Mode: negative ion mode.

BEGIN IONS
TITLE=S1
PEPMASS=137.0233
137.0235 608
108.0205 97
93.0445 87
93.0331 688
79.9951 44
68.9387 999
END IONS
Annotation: Losses from the precursor: CO2 to 93.0331. Eluted at 31.0 min. Energy setting: 21.5.

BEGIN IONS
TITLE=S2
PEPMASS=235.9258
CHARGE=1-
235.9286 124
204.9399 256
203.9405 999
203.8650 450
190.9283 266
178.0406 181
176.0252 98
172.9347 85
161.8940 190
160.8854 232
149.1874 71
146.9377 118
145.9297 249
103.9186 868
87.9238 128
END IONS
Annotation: Reads as inorganic or metal-containing ion. Eluted at 31.0 min. Energy setting: 21.5.

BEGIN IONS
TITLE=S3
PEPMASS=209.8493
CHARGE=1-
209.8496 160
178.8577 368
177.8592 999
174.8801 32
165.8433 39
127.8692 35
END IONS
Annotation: Reads as inorganic or metal-containing ion. Eluted at 31.1 min. Energy setting: 21.5.

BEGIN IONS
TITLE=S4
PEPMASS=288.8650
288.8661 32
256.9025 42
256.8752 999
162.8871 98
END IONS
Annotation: Reads as inorganic or metal-containing ion. A better scan would help confirm this. Eluted at 31.0 min. Energy setting: 21.5.

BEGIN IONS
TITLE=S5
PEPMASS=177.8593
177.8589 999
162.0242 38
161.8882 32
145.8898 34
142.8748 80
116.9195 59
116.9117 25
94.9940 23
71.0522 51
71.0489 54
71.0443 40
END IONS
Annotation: Reads as inorganic or metal-containing ion. A better scan would help confirm this. Eluted at 31.0 min. Energy setting: 21.5.

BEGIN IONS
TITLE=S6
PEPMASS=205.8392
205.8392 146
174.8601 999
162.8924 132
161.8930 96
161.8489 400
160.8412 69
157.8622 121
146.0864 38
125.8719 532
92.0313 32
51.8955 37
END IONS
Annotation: Reads as inorganic or metal-containing ion. Eluted at 31.1 min. Energy setting: 21.5.

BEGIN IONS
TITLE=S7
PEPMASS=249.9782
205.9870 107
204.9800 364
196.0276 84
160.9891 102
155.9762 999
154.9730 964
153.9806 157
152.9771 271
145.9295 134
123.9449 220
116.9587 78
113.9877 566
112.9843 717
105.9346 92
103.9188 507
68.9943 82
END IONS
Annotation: Reads as inorganic or metal-containing ion. The spectrum may be mixed. Eluted at 30.9 min. Energy setting: 21.5.

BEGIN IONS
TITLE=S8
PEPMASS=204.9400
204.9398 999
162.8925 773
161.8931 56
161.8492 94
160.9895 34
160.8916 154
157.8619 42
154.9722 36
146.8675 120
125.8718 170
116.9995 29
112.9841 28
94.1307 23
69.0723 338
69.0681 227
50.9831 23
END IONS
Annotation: Reads as inorganic or metal-containing ion. Eluted at 31.0 min. Energy setting: 21.5.

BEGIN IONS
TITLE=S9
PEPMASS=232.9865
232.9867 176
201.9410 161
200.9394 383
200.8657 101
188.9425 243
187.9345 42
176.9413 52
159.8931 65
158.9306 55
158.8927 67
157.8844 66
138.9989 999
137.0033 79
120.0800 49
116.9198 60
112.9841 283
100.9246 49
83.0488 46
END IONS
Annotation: Reads as inorganic or metal-containing ion. The spectrum may be mixed. Eluted at 31.1 min. Energy setting: 21.5.

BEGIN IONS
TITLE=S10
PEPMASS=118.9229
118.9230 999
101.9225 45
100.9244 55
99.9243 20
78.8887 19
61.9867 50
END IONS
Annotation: Reads as inorganic or metal-containing ion. The spectrum may be mixed. Eluted at 31.0 min. Energy setting: 21.5.

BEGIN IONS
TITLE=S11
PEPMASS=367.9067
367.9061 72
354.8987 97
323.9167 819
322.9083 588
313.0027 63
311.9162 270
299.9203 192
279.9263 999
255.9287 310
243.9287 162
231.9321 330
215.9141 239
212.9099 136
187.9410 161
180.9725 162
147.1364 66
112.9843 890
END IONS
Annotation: Reads as inorganic or metal-containing ion. Eluted at 30.9 min. Energy setting: 21.5.

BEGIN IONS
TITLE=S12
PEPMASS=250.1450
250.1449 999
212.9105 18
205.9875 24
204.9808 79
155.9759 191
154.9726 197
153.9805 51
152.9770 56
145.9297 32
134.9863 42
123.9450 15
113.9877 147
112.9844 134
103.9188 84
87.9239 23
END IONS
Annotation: Reads as inorganic or metal-containing ion. The spectrum may be mixed. Eluted at 31.0 min. Energy setting: 21.5.

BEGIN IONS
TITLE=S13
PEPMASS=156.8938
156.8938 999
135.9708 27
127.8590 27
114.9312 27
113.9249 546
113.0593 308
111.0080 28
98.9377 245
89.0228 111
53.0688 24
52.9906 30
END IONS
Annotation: Reads as inorganic or metal-containing ion. The spectrum may be mixed. Eluted at 31.0 min. Energy setting: 21.5.

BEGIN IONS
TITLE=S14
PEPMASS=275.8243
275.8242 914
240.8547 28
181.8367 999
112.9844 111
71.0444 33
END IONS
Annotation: Reads as inorganic or metal-containing ion. A better scan would help confirm this. Eluted at 31.1 min. Energy setting: 21.5.

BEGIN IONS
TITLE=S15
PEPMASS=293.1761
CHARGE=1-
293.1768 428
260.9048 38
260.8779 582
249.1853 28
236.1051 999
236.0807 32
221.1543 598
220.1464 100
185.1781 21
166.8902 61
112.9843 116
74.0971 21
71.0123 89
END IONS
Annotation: Ion C17H25O4-, likely [M-H]- of C17H26O4; structure open. A better scan would help confirm this. Eluted at 31.0 min. Energy setting: 21.5.
Assigned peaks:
  221.1543 = C14H21O2-
  236.1051 = C13H16O4-•
  293.1768 = C17H25O4- precursor

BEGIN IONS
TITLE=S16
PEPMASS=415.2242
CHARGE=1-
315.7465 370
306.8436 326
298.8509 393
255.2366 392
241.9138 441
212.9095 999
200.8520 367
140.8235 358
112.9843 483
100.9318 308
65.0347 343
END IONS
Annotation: Ion formula probably C23H31N2O5-. This ion alone may not settle the call. Much of the strong signal is not assigned to this ion. Eluted at 31.0 min. Energy setting: 21.5.

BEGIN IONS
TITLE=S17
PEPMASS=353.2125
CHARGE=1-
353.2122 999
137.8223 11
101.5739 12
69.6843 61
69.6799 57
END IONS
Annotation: Ion formula probably C23H29O3-. A better scan would help confirm this. Eluted at 31.0 min. Energy setting: 21.5.

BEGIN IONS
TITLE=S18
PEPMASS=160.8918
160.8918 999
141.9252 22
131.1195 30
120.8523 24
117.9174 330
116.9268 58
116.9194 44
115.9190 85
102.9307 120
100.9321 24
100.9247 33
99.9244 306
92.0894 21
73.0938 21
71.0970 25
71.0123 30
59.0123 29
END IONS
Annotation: Reads as inorganic or metal-containing ion. The spectrum may be mixed. Eluted at 31.1 min. Energy setting: 21.5.

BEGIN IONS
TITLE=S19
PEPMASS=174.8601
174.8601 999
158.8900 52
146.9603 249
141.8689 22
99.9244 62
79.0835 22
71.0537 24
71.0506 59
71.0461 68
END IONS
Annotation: Reads as inorganic or metal-containing ion. Eluted at 31.1 min. Energy setting: 21.5.

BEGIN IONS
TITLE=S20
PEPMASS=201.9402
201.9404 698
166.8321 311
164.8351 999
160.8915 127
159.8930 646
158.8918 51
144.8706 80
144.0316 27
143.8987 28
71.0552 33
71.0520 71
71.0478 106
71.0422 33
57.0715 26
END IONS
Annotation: Reads as inorganic or metal-containing ion. The spectrum may be mixed. Eluted at 31.1 min. Energy setting: 21.5.

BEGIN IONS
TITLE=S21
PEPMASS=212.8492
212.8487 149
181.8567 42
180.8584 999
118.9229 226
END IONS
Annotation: Reads as inorganic or metal-containing ion. Eluted at 31.1 min. Energy setting: 21.5.

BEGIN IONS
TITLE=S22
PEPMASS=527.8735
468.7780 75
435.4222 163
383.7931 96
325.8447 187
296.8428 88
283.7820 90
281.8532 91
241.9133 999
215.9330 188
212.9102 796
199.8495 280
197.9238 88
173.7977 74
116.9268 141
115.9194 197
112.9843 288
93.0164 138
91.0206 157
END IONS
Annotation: Reads as inorganic or metal-containing ion. The spectrum may be mixed. Eluted at 31.0 min. Energy setting: 21.5.

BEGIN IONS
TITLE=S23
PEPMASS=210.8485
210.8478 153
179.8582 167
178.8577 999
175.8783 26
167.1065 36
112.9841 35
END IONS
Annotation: Reads as inorganic or metal-containing ion. Eluted at 30.9 min. Energy setting: 21.5.

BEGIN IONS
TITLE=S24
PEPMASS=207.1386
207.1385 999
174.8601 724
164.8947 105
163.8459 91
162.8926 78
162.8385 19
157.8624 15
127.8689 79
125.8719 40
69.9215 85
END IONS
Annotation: Reads as inorganic or metal-containing ion. The spectrum may be mixed. Eluted at 31.1 min. Energy setting: 21.5.

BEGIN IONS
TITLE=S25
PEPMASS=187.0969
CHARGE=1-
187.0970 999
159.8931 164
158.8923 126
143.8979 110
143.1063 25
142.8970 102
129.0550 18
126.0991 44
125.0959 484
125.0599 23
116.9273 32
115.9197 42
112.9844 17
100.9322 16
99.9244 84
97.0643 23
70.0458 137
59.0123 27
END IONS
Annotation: Reads as inorganic or metal-containing ion. A better scan would help confirm this. Eluted at 31.0 min. Energy setting: 21.5.

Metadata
Organism: Solanum lycopersicum
Instrument: Thermo Q Exactive Plus Orbitrap
Method: C30 reversed phase, negative mode
Material: roots
Treatment: control (no waterlogging)
Extract: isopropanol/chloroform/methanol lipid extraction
Strain: Moneymaker
Dataset: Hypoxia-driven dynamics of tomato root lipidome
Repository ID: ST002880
